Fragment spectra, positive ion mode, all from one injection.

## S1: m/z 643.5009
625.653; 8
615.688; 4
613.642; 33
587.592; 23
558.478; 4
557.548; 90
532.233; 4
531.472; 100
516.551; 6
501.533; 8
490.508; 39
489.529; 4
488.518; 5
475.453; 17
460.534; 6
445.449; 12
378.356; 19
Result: Reads as inorganic or metal-containing ion. This scan alone may not settle the call. Retention time: 23.5 min.

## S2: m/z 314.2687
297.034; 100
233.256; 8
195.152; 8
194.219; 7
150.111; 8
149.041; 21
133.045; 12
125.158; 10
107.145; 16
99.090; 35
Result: Best ion formula, uncertain: C18H36NO3+. Much of the strong signal is not assigned to this ion. Retention time: 23.6 min.

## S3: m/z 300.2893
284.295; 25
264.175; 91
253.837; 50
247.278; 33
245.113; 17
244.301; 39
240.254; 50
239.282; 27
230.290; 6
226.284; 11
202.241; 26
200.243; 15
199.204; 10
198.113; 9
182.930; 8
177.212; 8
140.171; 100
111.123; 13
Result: The ion is C18H38NO2+. Much of the strong signal is not assigned to this ion. Retention time: 23.6 min.

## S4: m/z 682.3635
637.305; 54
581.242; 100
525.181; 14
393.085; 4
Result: Neutral losses: C2H7N to 637.305. Ranked ion formulas (unconfirmed): C31H56NO15+ 0.36. Retention time: 23.8 min.

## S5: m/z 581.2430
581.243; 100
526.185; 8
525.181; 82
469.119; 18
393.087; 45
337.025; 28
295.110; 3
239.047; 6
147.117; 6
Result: Neutral losses: C4H8 to 525.181. Small ions: 147.117 C11H15+. Retention time: 23.8 min.

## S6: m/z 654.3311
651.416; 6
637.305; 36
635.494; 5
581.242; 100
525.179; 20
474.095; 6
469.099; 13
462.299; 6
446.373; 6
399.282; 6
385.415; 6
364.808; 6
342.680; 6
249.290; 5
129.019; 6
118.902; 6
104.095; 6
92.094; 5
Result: Best ion formula, uncertain: C33H54NO8P2+. Retention time: 23.9 min.
Candidates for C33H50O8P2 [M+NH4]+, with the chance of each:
  CC(C)(C)c1ccc(OP2(=O)OCC3(CO2)COP(=O)(Oc2ccc(C(C)(C)C)cc2C(C)(C)C)OC3)c(C(C)(C)C)c1 0.33
  something else 0.67
Assigned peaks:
  637.305: C33H51O8P2+ loss of NH3
  581.242: C29H43O8P2+ loss of C4H11N
  525.179: C25H35O8P2+
  129.019: C5H5O4+

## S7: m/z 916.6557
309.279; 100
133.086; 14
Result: Tentatively CCCCCCCCC=CCCCCCCCC(=O)OCCOCCOCCOCCOCCOCCOCCOCCOCCOCCOCCOCCOCCOCCO or a related isomer (C46H90O16, [M+NH4]+). This scan alone may not settle the call. Retention time: 24.0 min.
Candidates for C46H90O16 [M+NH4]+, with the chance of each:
  CCCCCCCCC=CCCCCCCCC(=O)OCCOCCOCCOCCOCCOCCOCCOCCOCCOCCOCCOCCOCCOCCO 0.68
  something else 0.32
Assigned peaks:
  309.279: C20H37O2+
  133.086: C6H13O3+

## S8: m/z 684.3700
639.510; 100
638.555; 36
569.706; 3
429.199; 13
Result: Reads as siloxane background ion. This scan alone may not settle the call. Retention time: 24.0 min.

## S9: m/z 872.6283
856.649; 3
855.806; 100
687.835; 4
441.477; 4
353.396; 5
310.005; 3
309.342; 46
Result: The ion is C44H90NO15+. This scan alone may not settle the call. Much of the strong signal is not assigned to this ion. Retention time: 24.1 min.

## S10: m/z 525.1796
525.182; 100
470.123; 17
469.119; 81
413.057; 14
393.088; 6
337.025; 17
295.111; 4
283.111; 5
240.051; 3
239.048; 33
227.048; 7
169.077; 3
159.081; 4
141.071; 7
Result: Best ion formula, uncertain: C25H35O8P2+. This scan alone may not settle the call. Retention time: 24.1 min.
Candidates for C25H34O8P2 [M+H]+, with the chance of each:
  CC(C)(C)c1ccc(OP2(=O)OCC3(CO2)COP(=O)(Oc2ccc(C(C)(C)C)cc2)OC3)cc1 (in silico) 0.08
  CC(C)(C)c1ccccc1OP1(=O)OCC2(CO1)COP(=O)(Oc1ccccc1C(C)(C)C)OC2 (in silico) 0.03
  something else 0.89
Assigned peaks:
  525.182: precursor
  469.119: C21H27O8P2+ loss of C4H8
  413.057: C17H19O8P2+
  337.025: C11H15O8P2+
  159.081: C11H11O+
  141.071: C11H9+

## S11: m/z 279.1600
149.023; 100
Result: Tentatively Dibutyl phthalate, CCCCOC(=O)c1ccccc1C(=O)OCCCC or a related isomer (C16H22O4, [M+H]+). Likely class: Benzene and substituted derivatives. Retention time: 24.1 min.
Candidates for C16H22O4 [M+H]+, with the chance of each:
  Dibutyl phthalate, CCCCOC(=O)c1ccccc1C(=O)OCCCC 0.52
  Diisobutyl phthalate, CC(C)COC(=O)c1ccccc1C(=O)OCC(C)C 0.07
  MEHP, CCCCC(CC)COC(=O)c1ccccc1C(=O)O 0.05
  something else 0.36
Assigned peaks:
  149.023: C8H5O3+

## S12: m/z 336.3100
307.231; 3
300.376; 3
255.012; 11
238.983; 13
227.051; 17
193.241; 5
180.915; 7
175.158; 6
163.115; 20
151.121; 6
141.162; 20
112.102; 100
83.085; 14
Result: The ion is C19H38N5+. This scan alone may not settle the call. Much of the strong signal is not assigned to this ion. Retention time: 24.2 min.

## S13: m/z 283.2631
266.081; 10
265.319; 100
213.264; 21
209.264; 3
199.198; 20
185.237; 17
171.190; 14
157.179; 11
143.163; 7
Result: Best ion formula, uncertain: C18H35O2+. Much of the strong signal is not assigned to this ion. Retention time: 24.3 min.

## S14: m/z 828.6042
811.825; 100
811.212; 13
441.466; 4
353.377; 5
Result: Best ion formula, uncertain: C42H86NO14+. This scan alone may not settle the call. Much of the strong signal is not assigned to this ion. Retention time: 24.4 min.

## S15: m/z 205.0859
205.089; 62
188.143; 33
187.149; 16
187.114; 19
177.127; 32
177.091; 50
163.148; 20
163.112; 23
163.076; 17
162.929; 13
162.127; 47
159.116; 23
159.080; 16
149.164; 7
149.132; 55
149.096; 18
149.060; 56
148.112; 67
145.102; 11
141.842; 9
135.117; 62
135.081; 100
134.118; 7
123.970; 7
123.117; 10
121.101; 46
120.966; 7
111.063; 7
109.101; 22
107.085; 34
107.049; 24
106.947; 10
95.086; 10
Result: The ion is C12H13O3+. This scan alone may not settle the call. Retention time: 24.4 min.

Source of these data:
Sample origin: Homo sapiens
Instrument: LTQ Orbitrap Velos
Preparation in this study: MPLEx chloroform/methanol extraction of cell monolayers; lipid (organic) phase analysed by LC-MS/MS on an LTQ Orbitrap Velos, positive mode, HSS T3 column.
Material: primary human airway epithelial cells
Time: 36 h
Treatment: icMERS-CoV infection
Method: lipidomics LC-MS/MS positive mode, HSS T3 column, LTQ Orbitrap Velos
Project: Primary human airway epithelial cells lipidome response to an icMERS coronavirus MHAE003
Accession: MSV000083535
